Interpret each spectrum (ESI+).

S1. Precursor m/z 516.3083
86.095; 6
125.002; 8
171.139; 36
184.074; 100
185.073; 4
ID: Ion formula probably C26H47NO7P+. Class: Glycerophospholipids. RT = 344 s.
Assigned peaks: 171.139: C10H19O2+; 184.074: C5H15NO4P+

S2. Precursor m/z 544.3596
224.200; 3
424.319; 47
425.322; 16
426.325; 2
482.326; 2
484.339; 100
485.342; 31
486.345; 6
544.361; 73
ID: Ion C30H51NNaO6+, likely [M+Na]+ of C30H51NO6; structure open. Class: Steroids and steroid derivatives. RT = 489 s.
Assigned peaks: 424.319: C26H43NNaO2+; 484.339: C28H47NNaO4+; 544.361: C30H51NNaO6+ precursor

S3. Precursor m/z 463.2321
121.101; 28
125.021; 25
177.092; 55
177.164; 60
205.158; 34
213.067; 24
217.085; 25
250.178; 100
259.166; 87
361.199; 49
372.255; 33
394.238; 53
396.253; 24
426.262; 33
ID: Small ions: 121.101 C9H13+. RT = 436 s

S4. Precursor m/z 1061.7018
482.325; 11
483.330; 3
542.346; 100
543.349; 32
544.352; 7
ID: Ion formula probably C60H98N2NaO12+. This ion alone may not settle the call. Some main peaks are unassigned, so the spectrum may be mixed. RT = 470 s

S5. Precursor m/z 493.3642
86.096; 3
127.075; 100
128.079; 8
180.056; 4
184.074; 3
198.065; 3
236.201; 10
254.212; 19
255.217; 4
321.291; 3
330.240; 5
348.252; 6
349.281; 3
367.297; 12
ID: Ion C28H49N2O5+, likely [M+H]+ of C28H48N2O5; structure open. Class: Carboxylic acids and derivatives. RT = 444 s.
Assigned peaks: 127.075: C7H11O2+; 236.201: C15H26NO+; 254.212: C15H28NO2+; 348.252: C21H34NO3+; 367.297: C21H39N2O3+

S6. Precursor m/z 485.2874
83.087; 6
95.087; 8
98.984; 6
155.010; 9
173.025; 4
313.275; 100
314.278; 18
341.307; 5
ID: A weak lead: LPG 16:0, C22H45O9P, [M+H]+. RT = 443 s.
Assigned peaks: 98.984: H4O4P+; 155.010: C3H8O5P+; 313.275: C19H37O3+; 341.307: C21H41O3+

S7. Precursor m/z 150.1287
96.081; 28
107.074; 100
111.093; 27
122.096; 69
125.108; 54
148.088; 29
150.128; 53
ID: Ion formula probably C10H16N+. This scan alone may not settle the call. RT = 724 s.
Assigned peaks: 96.081: C6H10N+; 107.074: C7H9N+•; 122.096: C8H12N+; 150.128: C10H16N+ precursor

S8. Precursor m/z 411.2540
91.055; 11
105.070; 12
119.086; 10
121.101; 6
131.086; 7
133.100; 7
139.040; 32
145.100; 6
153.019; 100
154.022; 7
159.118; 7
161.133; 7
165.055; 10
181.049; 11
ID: Tentatively CCC=CCC=CCC=CCC=CCC=CCCCC(=O)c1c(O)cc(O)cc1O or a related isomer (C26H34O4, [M+H]+). RT = 487 s.
Chance of each structure: CCC=CCC=CCC=CCC=CCC=CCCCC(=O)c1c(O)cc(O)cc1O as [M+H]+ 0.31; CCCC(O)CC=CCC=CCC=CCC=CCCCC(=O)c1c(O)cc(O)cc1O as [M+H-H2O]+ 0.03; none of these 0.66
Assigned peaks: 91.055: C7H7+; 105.070: C8H9+; 119.086: C9H11+; 121.101: C9H13+; 131.086: C10H11+; 133.100: C10H13+; 139.040: C7H7O3+; 153.019: C7H5O4+; 159.118: C12H15+; 161.133: C12H17+; 165.055: C9H9O3+; 181.049: C9H9O4+

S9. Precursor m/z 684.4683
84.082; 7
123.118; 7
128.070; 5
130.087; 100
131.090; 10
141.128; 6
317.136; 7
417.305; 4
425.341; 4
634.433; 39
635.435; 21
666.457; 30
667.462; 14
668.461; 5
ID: Ranked ion formulas (unconfirmed): C41H66NO5S+, score 0.33. Losses from the precursor: H2O to 666.457. Small ions: 141.128 C9H17O+, 130.087 C6H12NO2+, 123.118 C9H15+, 84.082 C5H10N+. RT = 348 s

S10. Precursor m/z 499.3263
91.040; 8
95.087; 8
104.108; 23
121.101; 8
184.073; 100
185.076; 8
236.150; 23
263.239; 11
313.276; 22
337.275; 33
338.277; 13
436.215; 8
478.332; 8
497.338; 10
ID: Losses from the precursor: C6H10O5 to 337.275. Small ions: 121.101 C9H13+, 104.108 C5H14NO+. Often a marker: 104.108 (choline); isomers are possible. RT = 399 s

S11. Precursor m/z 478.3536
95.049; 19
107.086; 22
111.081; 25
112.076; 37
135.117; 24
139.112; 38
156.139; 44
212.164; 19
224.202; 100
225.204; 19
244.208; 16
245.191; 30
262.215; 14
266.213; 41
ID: Small ions: 156.139 C9H18NO+, 135.117 C10H15+, 111.081 C7H11O+, 107.086 C8H11+. RT = 435 s

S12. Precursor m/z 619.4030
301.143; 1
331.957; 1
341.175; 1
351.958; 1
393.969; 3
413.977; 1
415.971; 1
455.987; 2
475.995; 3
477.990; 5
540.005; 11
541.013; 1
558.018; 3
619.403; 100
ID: Ion formula probably C30H60NaO11+. RT = 426 s

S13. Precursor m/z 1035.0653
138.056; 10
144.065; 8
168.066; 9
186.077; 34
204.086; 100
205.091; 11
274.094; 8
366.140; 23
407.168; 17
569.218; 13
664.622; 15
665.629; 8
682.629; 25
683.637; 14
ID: Small ions: 168.066 C8H10NO3+, 138.056 C7H8NO2+. RT = 498 s

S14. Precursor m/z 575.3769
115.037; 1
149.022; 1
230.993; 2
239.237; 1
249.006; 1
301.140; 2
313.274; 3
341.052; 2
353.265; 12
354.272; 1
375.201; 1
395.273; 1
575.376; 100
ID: Unassigned. RT = 427 s

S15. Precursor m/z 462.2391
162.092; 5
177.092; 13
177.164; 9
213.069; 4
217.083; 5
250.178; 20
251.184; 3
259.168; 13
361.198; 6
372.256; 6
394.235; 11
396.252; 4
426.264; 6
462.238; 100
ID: Losses from the precursor: HCl to 426.264. RT = 438 s

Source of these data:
Species: Kyphosus
Mass spectrometer: maXis
Preparation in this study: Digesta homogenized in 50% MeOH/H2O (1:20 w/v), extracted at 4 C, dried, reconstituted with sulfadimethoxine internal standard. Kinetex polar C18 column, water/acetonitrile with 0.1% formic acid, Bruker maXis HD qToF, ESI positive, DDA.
Gut section: stomach
Material: gut digesta
Method: polar C18, ESI positive, DDA, maXis HD
Extract: 50% MeOH/H2O
Project: Fishgut Samples from Kona June 2019
Tags: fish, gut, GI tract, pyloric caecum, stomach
